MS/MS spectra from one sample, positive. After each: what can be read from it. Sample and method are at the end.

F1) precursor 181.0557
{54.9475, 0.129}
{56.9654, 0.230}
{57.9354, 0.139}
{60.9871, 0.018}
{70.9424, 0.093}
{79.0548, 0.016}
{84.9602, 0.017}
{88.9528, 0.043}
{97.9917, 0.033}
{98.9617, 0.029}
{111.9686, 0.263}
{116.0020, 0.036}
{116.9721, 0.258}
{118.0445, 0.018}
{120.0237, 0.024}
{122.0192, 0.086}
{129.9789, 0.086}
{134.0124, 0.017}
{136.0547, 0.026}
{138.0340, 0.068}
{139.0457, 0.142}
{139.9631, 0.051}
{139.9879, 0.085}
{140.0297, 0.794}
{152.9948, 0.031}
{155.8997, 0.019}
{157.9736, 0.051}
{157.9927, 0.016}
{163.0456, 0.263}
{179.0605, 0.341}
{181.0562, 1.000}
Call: Precursor loses H2O to 163.0456, C2H2O to 139.0457. No confident formula. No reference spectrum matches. Eluted at 22.2 min.

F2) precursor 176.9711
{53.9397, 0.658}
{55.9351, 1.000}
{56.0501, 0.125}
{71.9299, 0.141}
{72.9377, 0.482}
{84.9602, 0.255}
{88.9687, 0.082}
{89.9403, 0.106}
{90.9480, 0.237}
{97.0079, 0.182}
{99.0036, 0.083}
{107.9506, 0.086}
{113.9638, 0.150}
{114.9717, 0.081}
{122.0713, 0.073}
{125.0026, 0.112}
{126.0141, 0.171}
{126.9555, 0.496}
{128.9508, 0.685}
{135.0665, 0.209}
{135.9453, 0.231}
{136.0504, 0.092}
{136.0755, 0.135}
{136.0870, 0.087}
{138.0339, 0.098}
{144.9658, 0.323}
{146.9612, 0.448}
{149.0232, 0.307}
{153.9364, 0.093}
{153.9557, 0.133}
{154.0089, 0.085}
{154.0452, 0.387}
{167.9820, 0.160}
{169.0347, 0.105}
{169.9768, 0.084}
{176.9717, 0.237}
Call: Likely inorganic or metal-containing ion. Estimated probability 0.80. Eluted at 22.2 min.

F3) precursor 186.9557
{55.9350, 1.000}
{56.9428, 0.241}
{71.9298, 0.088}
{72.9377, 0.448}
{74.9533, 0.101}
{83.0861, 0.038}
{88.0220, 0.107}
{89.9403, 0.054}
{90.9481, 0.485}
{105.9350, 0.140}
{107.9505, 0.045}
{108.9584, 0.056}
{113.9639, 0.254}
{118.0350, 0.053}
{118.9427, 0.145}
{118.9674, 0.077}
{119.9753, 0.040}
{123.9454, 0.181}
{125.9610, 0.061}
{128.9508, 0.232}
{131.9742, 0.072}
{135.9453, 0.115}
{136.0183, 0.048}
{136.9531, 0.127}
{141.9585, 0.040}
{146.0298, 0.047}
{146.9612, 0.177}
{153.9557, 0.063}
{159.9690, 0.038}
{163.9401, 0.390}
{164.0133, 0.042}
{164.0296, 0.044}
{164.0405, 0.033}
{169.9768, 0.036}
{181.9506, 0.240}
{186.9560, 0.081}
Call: Likely inorganic or metal-containing ion. Estimated probability 0.80. Eluted at 22.2 min.

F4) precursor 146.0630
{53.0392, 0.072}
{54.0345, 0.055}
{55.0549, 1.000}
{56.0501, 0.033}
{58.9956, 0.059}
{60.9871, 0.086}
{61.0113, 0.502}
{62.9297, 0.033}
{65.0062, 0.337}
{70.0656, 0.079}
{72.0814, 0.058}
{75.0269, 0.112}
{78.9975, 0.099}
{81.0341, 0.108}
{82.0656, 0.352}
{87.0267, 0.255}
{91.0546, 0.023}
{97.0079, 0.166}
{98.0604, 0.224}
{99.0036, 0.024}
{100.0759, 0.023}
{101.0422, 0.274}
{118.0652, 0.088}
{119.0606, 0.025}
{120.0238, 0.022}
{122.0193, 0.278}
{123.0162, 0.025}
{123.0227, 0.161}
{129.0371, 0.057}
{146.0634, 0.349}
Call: C6H12NOS+; most likely C6H11NOS as [M+H]+. No structure assigned. Estimated probability 0.84. Eluted at 22.2 min.
Fragment ions: 53.0392: C4H5+ loss of C2H7NOS; 54.0345: C3H4N+ loss of C3H8OS; 55.0549: C4H7+ loss of C2H5NOS; 58.9956: C2H3S+ loss of C4H9NO; 61.0113: C2H5S+ loss of C4H7NO; 65.0062: CH5OS+ loss of C5H7N; 70.0656: C4H8N+ loss of C2H4OS; 72.0814: C4H10N+ loss of C2H2OS; 75.0269: C3H7S+ loss of C3H5NO; 81.0341: C5H5O+ loss of CH7NS; 82.0656: C5H8N+ loss of CH4OS; 87.0267: C4H7S+ loss of C2H5NO; 98.0604: C5H8NO+ loss of CH4S; 101.0422: C5H9S+ loss of CH3NO; 129.0371: C6H9OS+ loss of NH3; 146.0634: C6H12NOS+ (precursor)

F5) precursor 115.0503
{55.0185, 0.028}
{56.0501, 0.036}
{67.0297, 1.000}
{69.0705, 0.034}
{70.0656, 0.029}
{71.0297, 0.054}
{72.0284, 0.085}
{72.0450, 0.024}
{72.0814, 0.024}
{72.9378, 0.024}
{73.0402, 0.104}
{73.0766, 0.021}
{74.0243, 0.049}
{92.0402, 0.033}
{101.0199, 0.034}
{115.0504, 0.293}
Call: Best ion formula, uncertain: C4H7N2O2+. Estimated probability 0.62. Eluted at 22.2 min.
Fragment ions: 67.0297: C3H3N2+ loss of CH4O2; 73.0402: C2H5N2O+ loss of C2H2O; 74.0243: C2H4NO2+ loss of C2H3N; 115.0504: C4H7N2O2+ (precursor)

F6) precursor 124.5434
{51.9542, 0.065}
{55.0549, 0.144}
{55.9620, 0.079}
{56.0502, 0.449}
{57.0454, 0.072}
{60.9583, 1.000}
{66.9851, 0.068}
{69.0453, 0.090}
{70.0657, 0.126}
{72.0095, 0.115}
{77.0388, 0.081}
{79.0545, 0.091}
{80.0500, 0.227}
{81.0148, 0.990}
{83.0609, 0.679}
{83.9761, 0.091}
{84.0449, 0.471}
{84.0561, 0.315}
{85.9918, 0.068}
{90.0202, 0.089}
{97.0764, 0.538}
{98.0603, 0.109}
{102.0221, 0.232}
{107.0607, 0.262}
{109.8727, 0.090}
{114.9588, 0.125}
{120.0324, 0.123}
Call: No confident formula. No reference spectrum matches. Eluted at 22.2 min.

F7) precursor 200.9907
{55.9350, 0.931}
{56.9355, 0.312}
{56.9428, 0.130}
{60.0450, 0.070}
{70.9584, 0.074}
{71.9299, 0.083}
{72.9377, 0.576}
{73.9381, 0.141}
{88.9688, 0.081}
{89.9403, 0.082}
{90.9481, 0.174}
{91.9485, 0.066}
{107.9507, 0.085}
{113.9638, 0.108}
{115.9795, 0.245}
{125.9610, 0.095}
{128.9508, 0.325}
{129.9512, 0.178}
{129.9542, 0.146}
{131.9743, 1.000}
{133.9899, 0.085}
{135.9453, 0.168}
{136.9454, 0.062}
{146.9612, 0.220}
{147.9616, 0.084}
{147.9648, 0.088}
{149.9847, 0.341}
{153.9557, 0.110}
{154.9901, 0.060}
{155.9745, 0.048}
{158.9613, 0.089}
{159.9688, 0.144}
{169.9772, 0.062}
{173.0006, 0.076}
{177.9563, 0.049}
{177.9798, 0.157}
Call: Likely inorganic or metal-containing ion. Estimated probability 0.80. Eluted at 22.2 min.

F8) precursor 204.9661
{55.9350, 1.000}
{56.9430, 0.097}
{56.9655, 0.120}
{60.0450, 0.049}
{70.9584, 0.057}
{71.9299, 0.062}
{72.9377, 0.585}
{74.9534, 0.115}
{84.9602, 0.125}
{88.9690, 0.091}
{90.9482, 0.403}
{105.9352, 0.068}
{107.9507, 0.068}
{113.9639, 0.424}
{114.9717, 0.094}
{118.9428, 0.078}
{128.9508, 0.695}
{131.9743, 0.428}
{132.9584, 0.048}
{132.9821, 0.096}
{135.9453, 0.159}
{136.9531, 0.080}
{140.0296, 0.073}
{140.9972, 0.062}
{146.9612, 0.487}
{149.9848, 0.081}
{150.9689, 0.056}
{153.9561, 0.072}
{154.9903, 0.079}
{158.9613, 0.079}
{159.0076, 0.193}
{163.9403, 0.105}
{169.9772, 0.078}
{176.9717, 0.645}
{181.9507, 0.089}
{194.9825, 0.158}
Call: Likely inorganic or metal-containing ion. Estimated probability 0.80. Eluted at 22.2 min.

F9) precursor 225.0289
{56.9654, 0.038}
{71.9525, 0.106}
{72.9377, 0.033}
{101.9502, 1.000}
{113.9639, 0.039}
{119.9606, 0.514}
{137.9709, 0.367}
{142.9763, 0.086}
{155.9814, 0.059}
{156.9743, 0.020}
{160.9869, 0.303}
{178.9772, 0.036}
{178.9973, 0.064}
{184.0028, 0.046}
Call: Likely inorganic or metal-containing ion. Estimated probability 0.80. Eluted at 22.2 min.

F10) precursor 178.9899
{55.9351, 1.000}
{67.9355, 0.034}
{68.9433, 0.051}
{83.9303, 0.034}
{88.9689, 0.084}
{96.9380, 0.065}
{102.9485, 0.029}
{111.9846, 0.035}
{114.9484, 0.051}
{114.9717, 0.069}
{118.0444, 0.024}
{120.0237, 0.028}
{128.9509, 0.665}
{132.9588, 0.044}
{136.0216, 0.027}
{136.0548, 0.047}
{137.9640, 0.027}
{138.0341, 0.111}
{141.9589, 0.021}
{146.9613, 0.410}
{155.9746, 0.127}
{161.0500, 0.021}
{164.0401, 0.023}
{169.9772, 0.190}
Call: Likely inorganic or metal-containing ion. Estimated probability 0.80. Eluted at 22.2 min.

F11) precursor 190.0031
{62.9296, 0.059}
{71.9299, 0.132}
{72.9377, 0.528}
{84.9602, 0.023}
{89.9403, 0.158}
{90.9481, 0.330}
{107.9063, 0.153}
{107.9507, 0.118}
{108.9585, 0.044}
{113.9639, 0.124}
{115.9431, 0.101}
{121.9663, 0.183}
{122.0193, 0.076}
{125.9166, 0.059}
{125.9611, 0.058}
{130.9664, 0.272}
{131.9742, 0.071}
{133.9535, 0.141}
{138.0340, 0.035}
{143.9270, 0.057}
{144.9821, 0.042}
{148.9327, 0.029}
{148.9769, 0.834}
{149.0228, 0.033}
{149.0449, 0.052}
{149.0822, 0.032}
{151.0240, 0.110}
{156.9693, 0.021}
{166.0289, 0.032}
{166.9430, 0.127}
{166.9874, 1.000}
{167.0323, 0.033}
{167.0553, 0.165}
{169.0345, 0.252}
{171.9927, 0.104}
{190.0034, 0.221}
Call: Likely inorganic or metal-containing ion. Estimated probability 0.80. Eluted at 22.2 min.

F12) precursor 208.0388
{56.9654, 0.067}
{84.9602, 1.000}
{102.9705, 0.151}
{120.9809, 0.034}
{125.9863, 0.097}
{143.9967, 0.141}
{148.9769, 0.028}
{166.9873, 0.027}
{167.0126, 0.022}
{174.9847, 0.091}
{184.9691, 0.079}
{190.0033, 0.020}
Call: Likely inorganic or metal-containing ion. Estimated probability 0.80. Eluted at 22.3 min.

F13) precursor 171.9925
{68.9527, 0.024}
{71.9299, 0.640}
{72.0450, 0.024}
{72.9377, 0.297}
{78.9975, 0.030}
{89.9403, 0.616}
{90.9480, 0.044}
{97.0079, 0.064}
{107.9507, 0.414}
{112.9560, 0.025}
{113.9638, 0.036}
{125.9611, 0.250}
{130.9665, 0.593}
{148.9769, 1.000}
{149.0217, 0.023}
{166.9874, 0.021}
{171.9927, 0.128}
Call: Likely inorganic or metal-containing ion. Estimated probability 0.80. Eluted at 22.2 min.

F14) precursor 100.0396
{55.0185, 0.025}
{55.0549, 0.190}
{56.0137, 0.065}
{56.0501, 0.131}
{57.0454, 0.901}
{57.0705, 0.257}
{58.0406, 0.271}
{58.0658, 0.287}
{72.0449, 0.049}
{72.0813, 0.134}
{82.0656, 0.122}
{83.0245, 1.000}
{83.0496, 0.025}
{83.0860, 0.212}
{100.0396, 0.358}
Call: Best ion formula, uncertain: C4H6NO2+. The call may need more than this one scan. Eluted at 22.2 min.

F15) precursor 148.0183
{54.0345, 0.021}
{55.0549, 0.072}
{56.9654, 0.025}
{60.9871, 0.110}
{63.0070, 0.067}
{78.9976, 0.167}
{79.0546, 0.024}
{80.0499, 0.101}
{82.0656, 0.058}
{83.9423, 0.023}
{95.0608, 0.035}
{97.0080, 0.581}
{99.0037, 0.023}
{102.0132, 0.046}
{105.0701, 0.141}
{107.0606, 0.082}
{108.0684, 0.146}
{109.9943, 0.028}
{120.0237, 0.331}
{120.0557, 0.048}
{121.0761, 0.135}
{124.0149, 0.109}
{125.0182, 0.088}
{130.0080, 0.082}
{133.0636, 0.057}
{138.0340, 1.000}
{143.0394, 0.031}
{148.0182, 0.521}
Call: Precursor loses CO to 120.0237. Fragments with one fitting formula: 80.0499 C5H6N+, 55.0549 C4H7+. No confident formula. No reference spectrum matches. Eluted at 22.2 min.

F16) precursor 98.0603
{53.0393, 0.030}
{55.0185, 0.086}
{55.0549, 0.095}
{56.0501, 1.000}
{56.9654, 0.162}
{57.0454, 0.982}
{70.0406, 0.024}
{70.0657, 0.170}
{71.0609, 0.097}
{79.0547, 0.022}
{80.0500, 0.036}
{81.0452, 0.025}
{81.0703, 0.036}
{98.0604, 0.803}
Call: Best ion formula, uncertain: C5H8NO+. May be an in-source fragment. Estimated probability 0.87. Eluted at 22.2 min.
Fragment ions: 55.0185: C3H3O+ loss of C2H5N; 55.0549: C4H7+ loss of HNCO; 56.0501: C3H6N+ loss of C2H2O; 70.0657: C4H8N+ loss of CO; 98.0604: C5H8NO+ (precursor)

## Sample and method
Species: Arabidopsis thaliana
Acquired on: Q Exactive
Study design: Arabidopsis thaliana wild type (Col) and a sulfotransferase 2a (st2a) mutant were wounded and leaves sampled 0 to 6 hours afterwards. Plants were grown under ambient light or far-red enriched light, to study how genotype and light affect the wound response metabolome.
Sample metadata: method: C18 reverse phase, positive ESI, Q Exactive; time: 0 h after wounding; genotype: wild type (Col); extract: methanol-water (1:1); treatment: wounding; material: leaves; setting: ambient light
Project: Athaliana WT mutant 0-6h positive mode
MassIVE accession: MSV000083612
